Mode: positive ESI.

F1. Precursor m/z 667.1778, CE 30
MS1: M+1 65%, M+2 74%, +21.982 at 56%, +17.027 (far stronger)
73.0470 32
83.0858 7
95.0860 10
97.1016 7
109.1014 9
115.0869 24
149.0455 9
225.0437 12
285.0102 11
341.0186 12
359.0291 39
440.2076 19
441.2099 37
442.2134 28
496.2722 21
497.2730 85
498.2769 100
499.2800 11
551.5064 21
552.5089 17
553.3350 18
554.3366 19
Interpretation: Fragments with one fitting formula: 115.0869 C5H11N2O+, 109.1014 C8H13+, 97.1016 C7H13+, 95.0860 C7H11+, 83.0858 C6H11+. Eluted at 6.9 min.

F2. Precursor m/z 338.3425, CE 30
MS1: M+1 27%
55.0543 29 C4H7+
57.0700 76 C4H9+
69.0700 89 C5H9+
71.0857 50 C5H11+
81.0700 45 C6H9+
83.0857 100 C6H11+
85.1013 33 C6H13+
95.0857 58 C7H11+
97.1013 97 C7H13+
100.0759 30 C5H10NO+
107.0857 21 C8H11+
109.1014 32 C8H13+
111.0806 23 C7H11O+
111.1171 44 C8H15+
114.0915 33 C6H12NO+
121.1014 34 C9H13+
123.1171 21 C9H15+
128.1074 23 C7H14NO+
135.1171 43 C10H15+
149.1326 30 C11H17+
303.3054 27 C22H39+ (loss of H2O + NH3)
338.3402 31 C22H44NO+ precursor
Interpretation: C22H44NO+; most likely C22H43NO as [M+H]+. No structure assigned. Likely class: Fatty Acyls. Eluted at 6.9 min.

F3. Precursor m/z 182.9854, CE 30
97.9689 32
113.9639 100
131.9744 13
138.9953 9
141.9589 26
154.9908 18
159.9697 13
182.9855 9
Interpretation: Likely inorganic or metal-containing ion. Eluted at 6.9 min.

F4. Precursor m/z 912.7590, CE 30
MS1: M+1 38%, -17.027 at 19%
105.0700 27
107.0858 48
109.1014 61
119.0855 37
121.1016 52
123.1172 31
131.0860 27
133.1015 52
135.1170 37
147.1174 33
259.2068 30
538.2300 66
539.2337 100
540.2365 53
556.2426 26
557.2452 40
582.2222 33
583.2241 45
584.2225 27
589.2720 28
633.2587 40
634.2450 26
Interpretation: Best ion formula, uncertain: C57H100NO7+. The selected precursor is its M+2 isotope peak. Eluted at 6.9 min.

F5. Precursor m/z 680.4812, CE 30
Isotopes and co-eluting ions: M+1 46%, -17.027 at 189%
115.0871 7
439.2044 15 C26H32O4P+
495.2666 100 C30H40O4P+
496.2721 19
551.3297 61 C34H48O4P+
552.3344 15
607.3913 16 C38H56O4P+ (loss of C4H11N)
608.4009 5
Interpretation: Tentatively Tris(2,4-di-tert-butylphenyl)phosphate, CC(C)(C)c1ccc(OP(=O)(Oc2ccc(C(C)(C)C)cc2C(C)(C)C)Oc2ccc(C(C)(C)C)cc2C(C)(C)C)c(C(C)(C)C)c1 (C42H63O4P, [M+NH4]+). Likely class: Organic phosphoric acids and derivatives. Eluted at 6.9 min.
Possible structures for C42H63O4P [M+NH4]+ (probability): Tris(2,4-di-tert-butylphenyl)phosphate, CC(C)(C)c1ccc(OP(=O)(Oc2ccc(C(C)(C)C)cc2C(C)(C)C)Oc2ccc(C(C)(C)C)cc2C(C)(C)C)c(C(C)(C)C)c1 0.61; other 0.39

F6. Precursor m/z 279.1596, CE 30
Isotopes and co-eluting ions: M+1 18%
57.0700 9 C4H9+
81.0701 8 C6H9+
95.0859 6 C7H11+
109.1013 5 C8H13+
149.0236 100 C8H5O3+
150.0273 5
219.0582 4
Interpretation: Tentatively Dibutyl phthalate, CCCCOC(=O)c1ccccc1C(=O)OCCCC or a related isomer (C16H22O4, [M+H]+). Likely class: Benzene and substituted derivatives. Eluted at 6.9 min.
Possible structures for C16H22O4 [M+H]+ (probability): Dibutyl phthalate, CCCCOC(=O)c1ccccc1C(=O)OCCCC 0.66; Diisobutyl phthalate, CC(C)COC(=O)c1ccccc1C(=O)OCC(C)C 0.08; other 0.26

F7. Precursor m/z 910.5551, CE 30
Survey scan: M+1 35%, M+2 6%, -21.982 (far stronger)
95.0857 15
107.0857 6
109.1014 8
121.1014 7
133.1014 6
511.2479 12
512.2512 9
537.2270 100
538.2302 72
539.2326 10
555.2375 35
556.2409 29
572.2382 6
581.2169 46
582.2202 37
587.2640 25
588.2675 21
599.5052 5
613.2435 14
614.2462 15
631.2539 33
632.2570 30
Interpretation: Fragments with one fitting formula: 133.1014 C10H13+, 121.1014 C9H13+, 109.1014 C8H13+, 107.0857 C8H11+, 95.0857 C7H11+. Eluted at 6.9 min.

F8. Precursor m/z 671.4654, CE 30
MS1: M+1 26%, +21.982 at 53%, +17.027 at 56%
71.0858 39 C5H11+
81.0699 59 C6H9+
83.0857 39 C6H11+
85.1015 39 C6H13+
89.0599 34
95.0857 93 C7H11+
97.1016 34 C7H13+
109.1015 41 C8H13+
120.9665 100
121.1016 35 C9H13+
123.1173 29 C9H15+
173.1326 30 C13H17+
261.2201 61
264.2693 67
282.2799 99
283.2827 25
300.2895 50
313.2755 28
551.5029 97 C35H67O4+
552.5158 26
573.4944 66
671.4753 32
Interpretation: Ion formula C37H68O8P+; adduct and structure open. Likely class: Glycerophospholipids. A better scan would help confirm this. Eluted at 6.9 min.

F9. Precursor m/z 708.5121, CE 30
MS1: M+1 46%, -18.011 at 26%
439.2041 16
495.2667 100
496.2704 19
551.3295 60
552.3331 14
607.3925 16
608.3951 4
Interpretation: Formula candidates: C44H71NO4P+, score 0.23. Eluted at 6.9 min.

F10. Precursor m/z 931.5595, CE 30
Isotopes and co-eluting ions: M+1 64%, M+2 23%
517.2239 33
535.2346 25
551.2303 9 C32H31N4O5+
561.2151 20 C33H29N4O5+
565.2458 80 C33H33N4O5+
566.2522 76 C30H36N3O8+
567.2569 14
575.2301 19 C34H31N4O5+
579.2250 37 C33H31N4O6+
580.2289 10
593.2399 82 C34H33N4O6+
594.2460 32
603.2256 18 C35H31N4O6+
620.2285 16 C37H34NO8+
621.2352 58 C35H33N4O7+
622.2411 25
625.2675 19 C35H37N4O7+
635.2513 37 C36H35N4O7+
637.2311 15 C35H33N4O8+
653.2616 100 C36H37N4O8+
654.2654 26
903.5642 9 C55H75N4O7+ (loss of CO)
Interpretation: Best ion formula, uncertain: C56H75N4O8+. Eluted at 6.9 min.
Possible structures for C56H74N4O8 [M+H]+ (probability): C=CC1=C(C)C2=NC1=CC1=NC(=C(CC)C1=CO)C=C1N=C3C(=C1C)C(=O)OC(OC)(C(=O)OC)C3=C1NC(=C2)C(C)C1CCC(=O)OCC=C(C)CCCC(C)CCCC(C)CCCC(C)C 0.16; C=CC1=C(C)C2=NC1=CC1=NC(=C(CC)C1=CO)C=C1N=C(C(C(=O)OC)=C1C)C(C(=O)C(=O)OC)=C1NC(=C2)C(C)C1CCC(=O)OCC=C(C)CCCC(C)CCCC(C)CCCC(C)C 0.13; other 0.71

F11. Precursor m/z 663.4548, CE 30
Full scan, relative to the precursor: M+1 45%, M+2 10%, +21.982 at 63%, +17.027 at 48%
383.1414 6 C22H24O4P+
439.2038 36 C26H32O4P+
440.2072 5
495.2663 100 C30H40O4P+
496.2699 17
551.3292 20 C34H48O4P+
552.3326 4
Interpretation: [M+H]+ of C42H63O4P, probably Tris(2,4-di-tert-butylphenyl)phosphate, CC(C)(C)c1ccc(OP(=O)(Oc2ccc(C(C)(C)C)cc2C(C)(C)C)Oc2ccc(C(C)(C)C)cc2C(C)(C)C)c(C(C)(C)C)c1. Eluted at 6.9 min.
Possible structures for C42H63O4P [M+H]+ (probability): Tris(2,4-di-tert-butylphenyl)phosphate, CC(C)(C)c1ccc(OP(=O)(Oc2ccc(C(C)(C)C)cc2C(C)(C)C)Oc2ccc(C(C)(C)C)cc2C(C)(C)C)c(C(C)(C)C)c1 0.83; other 0.17

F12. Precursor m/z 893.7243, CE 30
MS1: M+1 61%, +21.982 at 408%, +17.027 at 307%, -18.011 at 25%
95.0858 100 C7H11+
105.0703 25 C8H9+
107.0858 36 C8H11+
109.1013 53 C8H13+
119.0856 28 C9H11+
121.1013 40 C9H13+
123.1172 27 C9H15+
131.0859 18 C10H11+
133.1014 35 C10H13+
135.1170 34 C10H15+
145.1016 19 C11H13+
147.1174 21 C11H15+
149.1325 26 C11H17+
161.1332 18 C12H17+
187.1480 26 C14H19+
263.2367 21 C18H31O+
277.2177 27 C18H29O2+
539.2440 71
540.2471 19
599.5018 46
613.4829 41 C39H65O5+
893.7346 68 C57H97O7+ precursor
Interpretation: Best ion formula, uncertain: C57H97O7+. Another ion of the same compound would help confirm this. Eluted at 6.9 min.

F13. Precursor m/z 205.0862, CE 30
57.0701 23 C4H9+ (*CCCC)
71.0857 9
94.0657 9
113.9639 37
131.9747 9
149.0237 100 C8H5O3+ (*C(=O)c1ccccc1C(=O)O)
150.0279 5
154.9908 15
Interpretation: [M+H-H2O]+ of C12H14O4, probably Monobutyl phthalate, CCCCOC(=O)c1ccccc1C(=O)O. Likely class: Benzene and substituted derivatives. Eluted at 6.9 min.
Possible structures for C12H14O4 [M+H-H2O]+ (probability): Monobutyl phthalate, CCCCOC(=O)c1ccccc1C(=O)O 0.72; other 0.28

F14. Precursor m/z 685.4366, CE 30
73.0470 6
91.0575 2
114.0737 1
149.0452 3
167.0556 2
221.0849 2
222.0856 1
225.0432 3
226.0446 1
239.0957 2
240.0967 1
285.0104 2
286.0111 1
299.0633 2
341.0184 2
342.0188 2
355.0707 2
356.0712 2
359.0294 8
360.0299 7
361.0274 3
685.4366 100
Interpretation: Likely siloxane background ion. The spectrum may be mixed. Eluted at 6.9 min.

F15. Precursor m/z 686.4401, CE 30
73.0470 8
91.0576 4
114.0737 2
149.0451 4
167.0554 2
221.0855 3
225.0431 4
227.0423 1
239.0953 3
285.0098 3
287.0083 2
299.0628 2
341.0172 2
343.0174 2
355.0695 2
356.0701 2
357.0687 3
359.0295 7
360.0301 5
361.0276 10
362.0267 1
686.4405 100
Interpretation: Likely siloxane background ion. The spectrum may be mixed. Eluted at 6.9 min.

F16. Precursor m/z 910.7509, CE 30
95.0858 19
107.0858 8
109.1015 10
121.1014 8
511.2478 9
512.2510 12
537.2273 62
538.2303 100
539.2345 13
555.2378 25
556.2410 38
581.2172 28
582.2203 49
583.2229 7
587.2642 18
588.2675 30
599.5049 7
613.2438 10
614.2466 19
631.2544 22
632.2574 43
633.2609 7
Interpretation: Ion formula C57H100NO7+; adduct and structure open. Much of the strong signal is not assigned to this ion. The spectrum may be mixed. Eluted at 6.9 min.

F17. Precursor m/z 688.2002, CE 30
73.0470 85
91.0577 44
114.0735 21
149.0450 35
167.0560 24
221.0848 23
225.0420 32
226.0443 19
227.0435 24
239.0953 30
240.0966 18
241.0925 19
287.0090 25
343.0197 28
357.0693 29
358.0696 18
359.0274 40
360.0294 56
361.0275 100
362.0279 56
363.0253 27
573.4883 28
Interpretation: Fragments with one fitting formula: 149.0450 C5H9O5+. The spectrum may be mixed. Eluted at 6.9 min.

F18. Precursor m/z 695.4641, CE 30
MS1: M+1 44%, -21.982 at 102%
81.0700 43 C6H9+
83.0857 18 C6H11+
85.1015 14 C6H13+
93.0701 10 C7H9+
95.0857 50 C7H11+
97.1010 13 C7H13+
107.0857 9 C8H11+
109.1013 29 C8H13+
120.9663 100
121.1014 8 C9H13+
123.1174 22 C9H15+
137.1327 8 C10H17+
147.1172 7 C11H15+
161.1330 7 C12H17+
239.2377 8 C16H31O+
263.2383 9 C18H31O+
433.2346 10
439.2198 7
575.5033 90 C35H68NaO4+
576.5108 24
597.4850 65 C37H66NaO4+ (loss of H3PO4)
598.4893 13
Interpretation: Ion formula C37H69NaO8P+; adduct and structure open. Likely class: Glycerophospholipids. Eluted at 6.9 min.

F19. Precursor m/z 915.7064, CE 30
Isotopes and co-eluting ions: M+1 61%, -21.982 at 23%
317.2095 54 C18H30NaO3+
318.2130 5
577.2454 4
599.5049 10 C39H67O4+
621.4867 9 C39H66NaO4+
635.4659 90 C39H64NaO5+
636.4689 24
637.2661 5
915.7075 100 C57H96NaO7+ precursor
Interpretation: Best ion formula, uncertain: C57H96NaO7+. Eluted at 6.9 min.

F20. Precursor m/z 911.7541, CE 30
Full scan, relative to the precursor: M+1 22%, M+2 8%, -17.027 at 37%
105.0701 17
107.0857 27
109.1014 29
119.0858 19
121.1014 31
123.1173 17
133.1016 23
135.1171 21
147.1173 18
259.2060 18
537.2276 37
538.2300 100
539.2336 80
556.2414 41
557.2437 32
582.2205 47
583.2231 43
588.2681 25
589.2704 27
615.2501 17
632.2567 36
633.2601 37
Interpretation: Ion formula C57H100NO7+; adduct and structure open. The selected precursor is its M+1 isotope peak. Eluted at 6.9 min.

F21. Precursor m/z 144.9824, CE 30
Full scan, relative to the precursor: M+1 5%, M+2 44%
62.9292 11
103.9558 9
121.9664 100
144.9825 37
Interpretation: Likely inorganic or metal-containing ion. Eluted at 6.9 min.

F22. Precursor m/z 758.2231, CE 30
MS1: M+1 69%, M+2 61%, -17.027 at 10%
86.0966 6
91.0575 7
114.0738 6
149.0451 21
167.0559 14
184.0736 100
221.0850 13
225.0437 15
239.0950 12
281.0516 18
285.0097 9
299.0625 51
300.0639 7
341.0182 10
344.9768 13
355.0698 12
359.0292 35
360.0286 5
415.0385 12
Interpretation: Fragments with one fitting formula: 149.0451 C5H9O5+, 86.0966 C5H12N+. Eluted at 6.9 min.

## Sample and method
MS platform: Thermo Orbitrap Exploris 120
This injection: strain: isolate D73; group: psychrophile; material: sterilized milk culture; treatment: psychrophilic isolate inoculated, 6.5 C for 10 days; method: positive ion mode; chromatography: Reversed phase; ACQUITY UPLC HSS T3 (150 x 2.1mm,1.8um)
Data set: Community structure and metabolite profiles of psychrophiles and thermophiles in bovine raw milk from arid inland areas
